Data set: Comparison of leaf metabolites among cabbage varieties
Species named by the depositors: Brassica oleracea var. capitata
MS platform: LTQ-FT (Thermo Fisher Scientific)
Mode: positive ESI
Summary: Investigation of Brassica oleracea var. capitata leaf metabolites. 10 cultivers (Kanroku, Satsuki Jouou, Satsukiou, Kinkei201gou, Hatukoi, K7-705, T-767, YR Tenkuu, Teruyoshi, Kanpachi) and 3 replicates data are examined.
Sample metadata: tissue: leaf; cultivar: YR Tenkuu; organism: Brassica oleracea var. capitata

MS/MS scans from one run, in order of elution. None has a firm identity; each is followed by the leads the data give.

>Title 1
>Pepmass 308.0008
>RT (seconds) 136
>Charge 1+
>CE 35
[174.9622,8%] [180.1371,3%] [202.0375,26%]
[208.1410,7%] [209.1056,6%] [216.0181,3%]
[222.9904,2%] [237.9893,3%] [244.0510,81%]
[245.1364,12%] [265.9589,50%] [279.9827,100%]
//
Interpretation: Reads as inorganic or metal-containing ion. This scan alone may not settle the call.

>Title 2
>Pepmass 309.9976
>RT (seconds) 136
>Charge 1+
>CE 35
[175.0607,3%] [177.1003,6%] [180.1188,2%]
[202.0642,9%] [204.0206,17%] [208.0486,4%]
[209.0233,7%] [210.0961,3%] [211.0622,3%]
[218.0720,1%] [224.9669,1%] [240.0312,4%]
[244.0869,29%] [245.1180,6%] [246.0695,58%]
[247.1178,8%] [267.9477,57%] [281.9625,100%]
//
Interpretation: Reads as inorganic or metal-containing ion. This scan alone may not settle the call.

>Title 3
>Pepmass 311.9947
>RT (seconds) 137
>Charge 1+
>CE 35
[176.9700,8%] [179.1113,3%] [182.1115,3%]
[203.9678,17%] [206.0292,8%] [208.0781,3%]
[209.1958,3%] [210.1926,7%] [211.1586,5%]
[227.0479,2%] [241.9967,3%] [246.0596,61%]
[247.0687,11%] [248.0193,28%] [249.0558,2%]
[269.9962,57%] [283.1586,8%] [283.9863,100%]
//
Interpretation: Reads as inorganic or metal-containing ion. This scan alone may not settle the call.

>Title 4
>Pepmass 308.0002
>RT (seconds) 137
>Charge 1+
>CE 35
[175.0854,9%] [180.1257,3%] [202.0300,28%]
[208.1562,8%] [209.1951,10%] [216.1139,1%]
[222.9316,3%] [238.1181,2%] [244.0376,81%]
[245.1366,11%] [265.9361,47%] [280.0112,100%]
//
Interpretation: Reads as inorganic or metal-containing ion. This scan alone may not settle the call.

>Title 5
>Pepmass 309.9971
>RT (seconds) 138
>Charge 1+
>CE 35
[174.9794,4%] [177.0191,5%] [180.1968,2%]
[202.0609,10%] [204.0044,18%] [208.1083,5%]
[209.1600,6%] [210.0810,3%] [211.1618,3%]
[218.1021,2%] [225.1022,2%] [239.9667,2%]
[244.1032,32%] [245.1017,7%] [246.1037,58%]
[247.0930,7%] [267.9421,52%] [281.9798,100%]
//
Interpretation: Reads as inorganic or metal-containing ion. This scan alone may not settle the call.

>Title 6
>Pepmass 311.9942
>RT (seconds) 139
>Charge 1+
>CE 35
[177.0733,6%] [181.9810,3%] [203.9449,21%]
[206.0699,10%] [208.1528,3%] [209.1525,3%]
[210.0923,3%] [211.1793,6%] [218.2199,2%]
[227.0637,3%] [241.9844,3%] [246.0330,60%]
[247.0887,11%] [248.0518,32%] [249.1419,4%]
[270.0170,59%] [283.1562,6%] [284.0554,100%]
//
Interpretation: Reads as inorganic or metal-containing ion. This scan alone may not settle the call.

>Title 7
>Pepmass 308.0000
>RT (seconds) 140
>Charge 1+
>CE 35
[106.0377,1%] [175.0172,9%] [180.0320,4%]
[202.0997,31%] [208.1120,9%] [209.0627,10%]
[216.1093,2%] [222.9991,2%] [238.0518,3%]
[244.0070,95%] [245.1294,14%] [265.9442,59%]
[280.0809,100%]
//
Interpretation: Reads as inorganic or metal-containing ion. This scan alone may not settle the call.

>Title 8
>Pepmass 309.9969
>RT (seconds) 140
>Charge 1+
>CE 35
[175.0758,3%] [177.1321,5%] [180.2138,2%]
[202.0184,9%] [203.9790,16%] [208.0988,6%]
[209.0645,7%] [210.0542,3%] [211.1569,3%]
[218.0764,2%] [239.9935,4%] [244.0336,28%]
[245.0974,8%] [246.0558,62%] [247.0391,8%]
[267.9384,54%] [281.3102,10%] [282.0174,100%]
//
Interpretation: Reads as inorganic or metal-containing ion. This scan alone may not settle the call.

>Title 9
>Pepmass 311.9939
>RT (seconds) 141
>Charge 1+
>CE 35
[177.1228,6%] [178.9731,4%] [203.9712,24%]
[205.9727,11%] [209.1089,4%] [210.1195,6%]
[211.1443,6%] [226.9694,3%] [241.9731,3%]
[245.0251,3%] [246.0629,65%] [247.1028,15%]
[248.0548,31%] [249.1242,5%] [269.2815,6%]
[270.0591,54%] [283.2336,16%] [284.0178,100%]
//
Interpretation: Reads as inorganic or metal-containing ion. This scan alone may not settle the call.

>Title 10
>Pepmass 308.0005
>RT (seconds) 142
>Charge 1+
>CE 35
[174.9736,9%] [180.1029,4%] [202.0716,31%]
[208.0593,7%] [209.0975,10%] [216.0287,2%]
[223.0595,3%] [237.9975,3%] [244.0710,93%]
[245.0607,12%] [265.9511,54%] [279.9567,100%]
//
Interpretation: Reads as inorganic or metal-containing ion. This scan alone may not settle the call.

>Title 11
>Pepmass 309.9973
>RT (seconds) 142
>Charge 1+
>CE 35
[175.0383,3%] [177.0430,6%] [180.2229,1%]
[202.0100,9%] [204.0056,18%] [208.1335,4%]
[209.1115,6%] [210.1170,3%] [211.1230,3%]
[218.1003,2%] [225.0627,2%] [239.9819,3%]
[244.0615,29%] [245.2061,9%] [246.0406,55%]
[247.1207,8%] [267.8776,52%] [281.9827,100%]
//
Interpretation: Reads as inorganic or metal-containing ion. This scan alone may not settle the call.

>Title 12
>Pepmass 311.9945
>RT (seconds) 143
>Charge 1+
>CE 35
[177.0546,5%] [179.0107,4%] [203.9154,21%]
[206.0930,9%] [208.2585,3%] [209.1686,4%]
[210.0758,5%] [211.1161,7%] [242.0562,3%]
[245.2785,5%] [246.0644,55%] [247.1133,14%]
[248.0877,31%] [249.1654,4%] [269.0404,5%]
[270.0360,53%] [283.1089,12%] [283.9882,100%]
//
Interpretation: Reads as inorganic or metal-containing ion. This scan alone may not settle the call.

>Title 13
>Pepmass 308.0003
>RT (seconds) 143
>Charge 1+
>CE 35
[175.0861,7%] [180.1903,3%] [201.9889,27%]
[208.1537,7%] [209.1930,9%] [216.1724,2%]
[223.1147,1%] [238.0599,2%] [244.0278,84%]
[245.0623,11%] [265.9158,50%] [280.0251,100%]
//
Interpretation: Reads as inorganic or metal-containing ion. This scan alone may not settle the call.

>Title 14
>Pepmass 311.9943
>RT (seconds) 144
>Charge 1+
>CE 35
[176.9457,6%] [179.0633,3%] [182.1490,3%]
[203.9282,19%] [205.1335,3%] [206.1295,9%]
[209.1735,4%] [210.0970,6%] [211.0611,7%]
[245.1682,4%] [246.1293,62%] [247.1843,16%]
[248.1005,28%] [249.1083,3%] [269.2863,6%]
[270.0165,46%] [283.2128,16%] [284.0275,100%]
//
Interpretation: Reads as inorganic or metal-containing ion. This scan alone may not settle the call.

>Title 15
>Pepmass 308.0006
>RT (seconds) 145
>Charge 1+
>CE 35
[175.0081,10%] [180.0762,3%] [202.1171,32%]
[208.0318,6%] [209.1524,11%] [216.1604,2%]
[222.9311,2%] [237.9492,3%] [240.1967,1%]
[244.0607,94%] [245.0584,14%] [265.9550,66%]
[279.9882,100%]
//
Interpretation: Reads as inorganic or metal-containing ion. This scan alone may not settle the call.

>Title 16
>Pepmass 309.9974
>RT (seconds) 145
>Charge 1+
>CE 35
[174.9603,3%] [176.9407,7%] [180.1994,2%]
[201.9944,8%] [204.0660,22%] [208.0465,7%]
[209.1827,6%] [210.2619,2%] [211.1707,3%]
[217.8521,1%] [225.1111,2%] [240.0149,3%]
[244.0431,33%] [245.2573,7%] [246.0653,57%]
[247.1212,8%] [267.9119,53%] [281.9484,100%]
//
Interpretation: Reads as inorganic or metal-containing ion. This scan alone may not settle the call.

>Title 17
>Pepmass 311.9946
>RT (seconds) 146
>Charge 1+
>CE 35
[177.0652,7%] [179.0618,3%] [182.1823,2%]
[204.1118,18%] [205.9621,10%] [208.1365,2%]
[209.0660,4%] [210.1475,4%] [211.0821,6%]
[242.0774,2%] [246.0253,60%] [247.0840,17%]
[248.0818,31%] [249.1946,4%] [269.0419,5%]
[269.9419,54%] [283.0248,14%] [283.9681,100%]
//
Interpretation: Reads as inorganic or metal-containing ion.

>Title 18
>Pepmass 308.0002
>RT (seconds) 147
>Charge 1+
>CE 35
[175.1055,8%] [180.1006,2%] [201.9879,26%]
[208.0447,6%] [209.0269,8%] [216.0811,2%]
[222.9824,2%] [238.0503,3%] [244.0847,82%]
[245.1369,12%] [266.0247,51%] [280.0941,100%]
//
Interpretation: Reads as inorganic or metal-containing ion. This scan alone may not settle the call.

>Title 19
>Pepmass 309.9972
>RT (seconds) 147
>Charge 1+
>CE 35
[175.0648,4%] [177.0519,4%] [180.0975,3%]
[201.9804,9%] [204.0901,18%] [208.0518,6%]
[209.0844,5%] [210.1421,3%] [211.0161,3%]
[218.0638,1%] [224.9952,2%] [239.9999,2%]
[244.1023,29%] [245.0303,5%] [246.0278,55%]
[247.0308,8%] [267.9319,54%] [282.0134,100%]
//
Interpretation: Reads as inorganic or metal-containing ion. This scan alone may not settle the call.

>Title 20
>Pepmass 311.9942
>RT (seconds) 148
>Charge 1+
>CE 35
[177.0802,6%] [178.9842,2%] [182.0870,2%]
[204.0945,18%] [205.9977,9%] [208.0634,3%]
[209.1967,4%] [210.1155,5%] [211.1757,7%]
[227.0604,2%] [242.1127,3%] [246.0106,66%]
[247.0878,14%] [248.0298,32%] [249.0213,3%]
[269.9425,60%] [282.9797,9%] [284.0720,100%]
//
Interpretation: Reads as inorganic or metal-containing ion. This scan alone may not settle the call.

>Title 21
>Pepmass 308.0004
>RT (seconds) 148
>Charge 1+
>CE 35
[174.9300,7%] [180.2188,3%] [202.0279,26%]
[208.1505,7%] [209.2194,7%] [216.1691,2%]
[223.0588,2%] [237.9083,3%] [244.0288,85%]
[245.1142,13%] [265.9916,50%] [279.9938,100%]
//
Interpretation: Reads as inorganic or metal-containing ion. This scan alone may not settle the call.

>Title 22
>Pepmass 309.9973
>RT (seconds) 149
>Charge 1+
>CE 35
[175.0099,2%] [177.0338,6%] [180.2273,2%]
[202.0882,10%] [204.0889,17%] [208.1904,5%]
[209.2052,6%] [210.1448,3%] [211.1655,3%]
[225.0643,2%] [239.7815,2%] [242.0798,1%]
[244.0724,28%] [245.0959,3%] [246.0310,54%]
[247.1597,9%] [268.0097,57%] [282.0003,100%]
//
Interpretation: Reads as inorganic or metal-containing ion. This scan alone may not settle the call.

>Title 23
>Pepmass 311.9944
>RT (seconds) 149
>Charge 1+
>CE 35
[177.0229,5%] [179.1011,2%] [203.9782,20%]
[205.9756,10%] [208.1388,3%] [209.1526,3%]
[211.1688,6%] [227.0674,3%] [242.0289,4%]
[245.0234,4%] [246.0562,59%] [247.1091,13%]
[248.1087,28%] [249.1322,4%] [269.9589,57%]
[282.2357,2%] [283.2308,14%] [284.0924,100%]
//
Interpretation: Reads as inorganic or metal-containing ion. This scan alone may not settle the call.

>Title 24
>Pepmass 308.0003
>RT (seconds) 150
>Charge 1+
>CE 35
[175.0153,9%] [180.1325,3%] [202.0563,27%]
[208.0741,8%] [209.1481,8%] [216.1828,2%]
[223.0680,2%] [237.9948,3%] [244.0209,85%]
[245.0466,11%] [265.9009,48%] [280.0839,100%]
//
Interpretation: Reads as inorganic or metal-containing ion. This scan alone may not settle the call.

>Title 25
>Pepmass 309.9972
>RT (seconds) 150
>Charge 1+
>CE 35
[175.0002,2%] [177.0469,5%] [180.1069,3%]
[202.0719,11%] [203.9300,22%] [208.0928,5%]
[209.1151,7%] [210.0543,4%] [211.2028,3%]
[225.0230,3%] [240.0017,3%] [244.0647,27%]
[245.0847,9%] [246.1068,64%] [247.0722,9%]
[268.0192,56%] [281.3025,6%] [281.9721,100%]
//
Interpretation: Reads as inorganic or metal-containing ion. This scan alone may not settle the call.
